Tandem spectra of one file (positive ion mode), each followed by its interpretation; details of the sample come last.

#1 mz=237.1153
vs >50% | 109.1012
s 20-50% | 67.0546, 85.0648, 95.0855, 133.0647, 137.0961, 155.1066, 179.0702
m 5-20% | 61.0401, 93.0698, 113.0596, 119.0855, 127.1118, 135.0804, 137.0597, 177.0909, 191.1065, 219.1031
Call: Candidate ion formulas, none certain: C10H21O4S+ 0.39. By mass alone: 127.1118 C8H15O+, 119.0855 C9H11+, 109.1012 C8H13+, 95.0855 C7H11+, 93.0698 C7H9+, 85.0648 C5H9O+, 67.0546 C5H7+. Retention 3.0 min.

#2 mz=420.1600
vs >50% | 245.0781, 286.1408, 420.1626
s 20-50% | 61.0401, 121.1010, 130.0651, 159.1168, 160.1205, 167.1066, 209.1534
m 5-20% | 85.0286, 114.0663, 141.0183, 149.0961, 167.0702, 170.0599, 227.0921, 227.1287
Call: By mass alone: 159.1168 C12H15+, 149.0961 C10H13O+, 130.0651 C9H8N+, 121.1010 C9H13+, 85.0286 C4H5O2+. Retention 3.0 min.

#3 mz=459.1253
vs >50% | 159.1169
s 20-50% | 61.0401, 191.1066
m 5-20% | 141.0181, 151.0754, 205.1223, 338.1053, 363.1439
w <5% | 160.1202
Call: Candidate ion formulas, none certain: C19H27N2O7S2+ 0.22. By mass alone: 159.1169 C12H15+. Retention 3.0 min.

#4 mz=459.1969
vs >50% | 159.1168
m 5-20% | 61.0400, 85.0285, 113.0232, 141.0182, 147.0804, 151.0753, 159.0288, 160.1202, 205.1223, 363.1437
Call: Candidate ion formulas, none certain: C20H31N2O10+ 0.43. By mass alone: 159.1168 C12H15+, 113.0232 C5H5O3+, 85.0285 C4H5O2+. Retention 3.0 min.

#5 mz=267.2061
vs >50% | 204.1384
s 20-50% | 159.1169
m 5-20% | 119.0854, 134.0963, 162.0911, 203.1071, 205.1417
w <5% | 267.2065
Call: Candidate ion formulas, none certain: C15H27N2O2+ 0.29. By mass alone: 134.0963 C9H12N+, 119.0854 C9H11+. Retention 3.0 min.

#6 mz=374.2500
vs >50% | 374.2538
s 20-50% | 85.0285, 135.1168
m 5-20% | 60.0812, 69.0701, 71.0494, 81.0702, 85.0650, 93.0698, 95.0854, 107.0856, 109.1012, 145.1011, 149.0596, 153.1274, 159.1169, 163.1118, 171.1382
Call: By mass alone: 171.1382 C10H19O2+, 163.1118 C11H15O+, 159.1169 C12H15+, 153.1274 C10H17O+, 145.1011 C11H13+, 135.1168 C10H15+, 109.1012 C8H13+, 107.0856 C8H11+, 95.0854 C7H11+, 93.0698 C7H9+, 85.0650 C5H9O+, 85.0285 C4H5O2+, 81.0702 C6H9+, 71.0494 C4H7O+, 69.0701 C5H9+, 60.0812 C3H10N+. Retention 3.1 min.

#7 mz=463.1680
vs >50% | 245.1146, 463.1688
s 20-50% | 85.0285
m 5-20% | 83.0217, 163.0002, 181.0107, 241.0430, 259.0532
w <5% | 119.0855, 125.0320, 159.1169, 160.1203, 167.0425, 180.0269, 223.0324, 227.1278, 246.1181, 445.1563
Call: Candidate ion formulas, none certain: C20H28N2NaO9+ 0.41. By mass alone: 159.1169 C12H15+, 119.0855 C9H11+, 85.0285 C4H5O2+. Retention 3.1 min.

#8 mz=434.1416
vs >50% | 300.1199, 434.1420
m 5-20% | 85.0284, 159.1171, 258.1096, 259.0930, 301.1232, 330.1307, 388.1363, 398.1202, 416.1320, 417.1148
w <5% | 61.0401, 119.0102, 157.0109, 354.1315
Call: Ion C19H25NNaO9+, likely [M+Na]+ of C19H25NO9; structure open. Retention 3.1 min.
Peak assignments: 85.0284 C4H5O2+ | 119.0102 C5H4NaO2+ | 157.0109 C4H6NaO5+ | 159.1171 C12H15+ | 258.1096 C13H17NNaO3+ | 259.0930 C13H16NaO4+ | 300.1199 C15H19NNaO4+ | 330.1307 C16H21NNaO5+ | 354.1315 C18H21NNaO5+ loss of CH4O4 | 388.1363 C18H23NNaO7+ loss of CH2O2 | 416.1320 C19H23NNaO8+ loss of H2O | 417.1148 C19H22NaO9+ loss of NH3 | 434.1420 C19H25NNaO9+ precursor

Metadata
Organism or sample type: Homo sapiens
MS platform: Q Exactive
Preparation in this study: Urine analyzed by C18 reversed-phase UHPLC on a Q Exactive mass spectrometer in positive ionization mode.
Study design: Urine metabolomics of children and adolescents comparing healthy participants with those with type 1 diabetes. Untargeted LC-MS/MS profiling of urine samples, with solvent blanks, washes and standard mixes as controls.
Method: C18 RP-UHPLC positive mode, Q Exactive
Material: urine
Clinical group: healthy
Data set: SEED Grants - - Urine
